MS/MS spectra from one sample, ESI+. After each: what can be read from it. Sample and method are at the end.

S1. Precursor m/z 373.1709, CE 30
241.129	100
178.097	79 = C9H12N3O+
129.102	26 = C6H13N2O+
118.086	22 = C5H12NO2+
70.066	18 = C4H8N+
84.081	18 = C5H10N+
356.156	18
242.133	14
314.134	13 = C13H20N3O6+ (loss of C2H5NO)
244.140	13
147.113	10 = C6H15N2O2+
179.101	7
130.086	7 = C6H12NO2+
101.060	6 = C5H9O2+
Annotation: Best ion formula, uncertain: C15H25N4O7+. This spectrum alone may not be enough to confirm it. (p = 0.70). Retention time: 592 s.
Possible structures for C15H24N4O7 [M+H]+ (probability): PyroGlu-Asp-Lys, NCCCCC(NC(=O)C(CC(=O)O)NC(=O)C1CCC(=O)N1)C(=O)O, p=0.11; something else, p=0.89

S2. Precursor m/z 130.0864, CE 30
84.045	100 = C4H6NO+ (loss of C2H6O)
86.097	46 = C5H12N+ (loss of CO2)
84.081	26 = C5H10N+ (loss of CH2O2)
114.092	21
72.081	9 = C4H10N+ (loss of C2H2O2)
130.086	8 = C6H12NO2+ (precursor)
82.066	7 = C5H8N+ (loss of CH4O2)
70.066	5 = C4H8N+ (loss of C2H4O2)
85.048	5
112.112	5
74.024	4 = C2H4NO2+ (loss of C4H8)
100.076	4 = C5H10NO+ (loss of CH2O)
Annotation: Ion C6H12NO2+, likely [M+H]+ of C6H11NO2; structure open. (p = 0.87) The spectrum may be mixed. Retention time: 584 s.

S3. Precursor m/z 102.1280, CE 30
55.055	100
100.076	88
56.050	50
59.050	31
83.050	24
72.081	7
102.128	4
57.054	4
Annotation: Best ion formula, uncertain: C6H16N+. This spectrum alone may not be enough to confirm it. The spectrum may be mixed. Retention time: 596 s.

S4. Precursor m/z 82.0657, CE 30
55.055	100 = C4H7+ (loss of HCN)
82.066	18 = C5H8N+ (precursor)
53.039	5 = C4H5+ (loss of CH3N)
Annotation: Best ion formula, uncertain: C5H8N+. (p = 0.77). Retention time: 582 s.

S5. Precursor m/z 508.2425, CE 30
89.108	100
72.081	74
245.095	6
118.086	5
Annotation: Fragments with one fitting formula: 118.086 C5H12NO2+, 89.108 C4H13N2+, 72.081 C4H10N+. Formula: undetermined. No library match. Retention time: 594 s.

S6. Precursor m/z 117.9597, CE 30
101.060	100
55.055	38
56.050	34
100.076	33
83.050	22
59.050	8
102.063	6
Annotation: Formula: undetermined. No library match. The spectrum may be mixed. Retention time: 587 s.

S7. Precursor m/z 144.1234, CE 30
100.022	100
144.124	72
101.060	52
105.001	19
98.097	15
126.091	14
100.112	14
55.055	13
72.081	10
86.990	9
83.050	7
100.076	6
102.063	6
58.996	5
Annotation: Formula: undetermined. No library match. Retention time: 593 s.

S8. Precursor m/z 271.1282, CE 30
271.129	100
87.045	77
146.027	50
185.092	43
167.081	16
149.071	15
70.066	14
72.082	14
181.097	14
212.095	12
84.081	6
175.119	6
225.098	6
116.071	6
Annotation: Fragments with one fitting formula: 116.071 C5H10NO2+, 87.045 C4H7O2+, 84.081 C5H10N+, 72.082 C4H10N+, 70.066 C4H8N+. Commonly read as 70.066 (proline immonium), though other structures fit. Formula: undetermined. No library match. Retention time: 581 s.

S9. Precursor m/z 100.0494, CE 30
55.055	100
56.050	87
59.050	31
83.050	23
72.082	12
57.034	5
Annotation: Formula: undetermined. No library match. The spectrum may be mixed. Retention time: 582 s.

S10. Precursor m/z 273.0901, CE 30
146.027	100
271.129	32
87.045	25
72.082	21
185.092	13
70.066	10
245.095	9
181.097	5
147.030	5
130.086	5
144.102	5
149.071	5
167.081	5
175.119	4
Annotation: Fragments with one fitting formula: 87.045 C4H7O2+, 72.082 C4H10N+, 70.066 C4H8N+. Formula: undetermined. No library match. Retention time: 586 s.

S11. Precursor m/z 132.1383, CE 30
86.097	100 = C5H12N+ (loss of C2H6O)
132.138	19 = C7H18NO+ (precursor)
71.050	9 = C4H7O+ (loss of C3H11N)
87.100	6
84.045	5
116.098	5
114.092	5
72.082	5 = C4H10N+ (loss of C3H8O)
Annotation: Ion C7H18NO+, likely [M+H]+ of C7H17NO; structure open. (p = 0.75) The spectrum may be mixed. Retention time: 593 s.

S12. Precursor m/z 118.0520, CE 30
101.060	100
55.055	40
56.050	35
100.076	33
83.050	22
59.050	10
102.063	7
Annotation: Fragments with one fitting formula: 59.050 C3H7O+, 56.050 C3H6N+, 55.055 C4H7+. Formula: undetermined. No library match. The spectrum may be mixed. Retention time: 581 s.

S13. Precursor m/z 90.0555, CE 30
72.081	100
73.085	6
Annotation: The ion is C3H8NO2+. Some main peaks are unassigned, so the spectrum may be mixed. Retention time: 591 s.

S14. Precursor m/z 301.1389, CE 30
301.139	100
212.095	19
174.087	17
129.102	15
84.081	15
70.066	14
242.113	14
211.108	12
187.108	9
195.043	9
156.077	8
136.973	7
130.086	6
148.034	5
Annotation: Fragments with one fitting formula: 156.077 C6H10N3O2+, 84.081 C5H10N+, 70.066 C4H8N+. Commonly read as 84.081 (lysine or pipecolate immonium), 70.066 (proline immonium), though other structures fit. Formula: undetermined. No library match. Retention time: 588 s.

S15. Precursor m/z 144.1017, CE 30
100.022	100
101.060	86 = C5H9O2+ (loss of C2H5N)
105.001	28
98.097	27 = C6H12N+ (loss of CH2O2)
126.091	26 = C7H12NO+ (loss of H2O)
55.055	23 = C4H7+ (loss of C3H7NO2)
144.102	17 = C7H14NO2+ (precursor)
83.050	13 = C5H7O+ (loss of C2H7NO)
86.990	12
102.063	9
72.081	9 = C4H10N+ (loss of C3H4O2)
100.076	8 = C5H10NO+ (loss of C2H4O)
100.112	8 = C6H14N+ (loss of CO2)
58.996	8
Annotation: The ion is C7H14NO2+. (p = 1.00). Retention time: 589 s.

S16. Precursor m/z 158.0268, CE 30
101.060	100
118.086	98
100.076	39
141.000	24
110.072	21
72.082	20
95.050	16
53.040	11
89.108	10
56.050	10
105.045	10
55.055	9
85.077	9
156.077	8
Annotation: The ion is C6H8NO2S+. A better scan would help confirm this. Some main peaks are unassigned, so the spectrum may be mixed. Retention time: 582 s.

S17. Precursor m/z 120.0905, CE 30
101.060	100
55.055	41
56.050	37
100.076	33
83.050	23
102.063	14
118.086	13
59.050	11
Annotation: Fragments with one fitting formula: 59.050 C3H7O+, 55.055 C4H7+. Formula: undetermined. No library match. Retention time: 585 s.

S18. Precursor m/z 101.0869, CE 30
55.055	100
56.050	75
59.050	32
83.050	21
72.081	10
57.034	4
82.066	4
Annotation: Formula: undetermined. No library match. The spectrum may be mixed. Retention time: 586 s.

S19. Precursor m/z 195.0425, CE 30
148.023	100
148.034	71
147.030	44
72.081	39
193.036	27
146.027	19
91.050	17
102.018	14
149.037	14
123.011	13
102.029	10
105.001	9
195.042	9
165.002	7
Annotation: Fragments with one fitting formula: 72.081 C4H10N+. Formula: undetermined. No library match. Retention time: 595 s.

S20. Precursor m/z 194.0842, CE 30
146.027	100 = C5H8NO2S+ (loss of C2H8O)
192.032	54
194.084	17 = C7H16NO3S+ (precursor)
100.022	16 = C4H6NS+ (loss of C3H10O3)
147.030	16
148.023	15
148.034	14
72.081	9 = C4H10N+
163.006	7
88.040	6 = C3H6NO2+
105.001	4 = C3H5O2S+ (loss of C4H11NO)
Annotation: Best ion formula, uncertain: C7H16NO3S+. (p = 0.65) The spectrum may be mixed. Retention time: 594 s.
Possible structures for C7H17NO4S [M+H-H2O]+ (probability): 3-[2-hydroxypropyl(methyl)amino]propane-1-sulfonic acid, CC(O)CN(C)CCCS(=O)(=O)O, p=0.14; C[N+](C)(CCO)CCCS(=O)(=O)[O-], p=0.03; something else, p=0.83

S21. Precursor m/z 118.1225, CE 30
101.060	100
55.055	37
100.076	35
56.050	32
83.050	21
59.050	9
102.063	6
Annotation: Ion C6H16NO+, likely [M+H]+ of C6H15NO; structure open. Some main peaks are unassigned, so the spectrum may be mixed. The spectrum may be mixed. Retention time: 586 s.

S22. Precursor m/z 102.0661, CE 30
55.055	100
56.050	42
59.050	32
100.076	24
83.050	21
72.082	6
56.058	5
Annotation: Fragments with one fitting formula: 59.050 C3H7O+, 56.050 C3H6N+. Formula: undetermined. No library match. Retention time: 583 s.

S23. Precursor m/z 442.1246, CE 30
398.135	100 = C15H25N3NaO6S+ (loss of CO2)
269.110	39
170.042	29 = C5H9NNaO4+
269.093	23
364.147	22 = C15H23N3NaO6+ (loss of CH2O2S)
399.138	22
118.086	17 = C5H12NO2+
223.087	17
152.032	13 = C5H7NNaO3+
251.082	11
129.102	5 = C6H13N2O+
442.125	5 = C16H25N3NaO8S+ (precursor)
380.124	5 = C15H23N3NaO5S+ (loss of CH2O3)
235.105	5 = C10H16N2NaO3+
Annotation: Ion C16H25N3NaO8S+, likely [M+Na]+ of C16H25N3O8S; structure open. Likely class: Carboxylic acids and derivatives. Another ion of the same compound would help confirm this. (p = 0.88). Retention time: 583 s.

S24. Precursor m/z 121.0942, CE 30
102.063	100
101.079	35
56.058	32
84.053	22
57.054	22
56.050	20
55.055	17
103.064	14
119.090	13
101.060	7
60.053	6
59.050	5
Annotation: Formula: undetermined. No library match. Retention time: 584 s.

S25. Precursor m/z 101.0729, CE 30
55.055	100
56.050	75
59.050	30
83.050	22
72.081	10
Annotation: Fragments with one fitting formula: 59.050 C3H7O+, 56.050 C3H6N+, 55.055 C4H7+. Formula: undetermined. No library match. The spectrum may be mixed. Retention time: 580 s.

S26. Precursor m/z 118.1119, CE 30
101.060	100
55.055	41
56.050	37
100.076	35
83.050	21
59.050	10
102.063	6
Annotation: Fragments with one fitting formula: 59.050 C3H7O+. Formula: undetermined. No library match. The spectrum may be mixed. Retention time: 583 s.

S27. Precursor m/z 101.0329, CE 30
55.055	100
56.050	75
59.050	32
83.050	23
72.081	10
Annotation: Formula: undetermined. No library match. The spectrum may be mixed. Retention time: 581 s.

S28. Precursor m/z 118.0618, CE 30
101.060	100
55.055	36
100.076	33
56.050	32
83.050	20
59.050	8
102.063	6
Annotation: Fragments with one fitting formula: 59.050 C3H7O+, 56.050 C3H6N+, 55.055 C4H7+. Formula: undetermined. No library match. The spectrum may be mixed. Retention time: 594 s.

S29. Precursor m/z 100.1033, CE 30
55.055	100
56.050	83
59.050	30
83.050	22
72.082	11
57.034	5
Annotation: Formula: undetermined. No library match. The spectrum may be mixed. Retention time: 583 s.

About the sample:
Sample origin: Mus musculus gut microbiota
MS platform: Thermo Q Exactive Orbitrap
Run details: material: culture medium of fecal microbiota; time: 24 h; treatment: 13C-cellulose; dose: 4 g/L; method: HILIC positive mode; matrix: Media
Data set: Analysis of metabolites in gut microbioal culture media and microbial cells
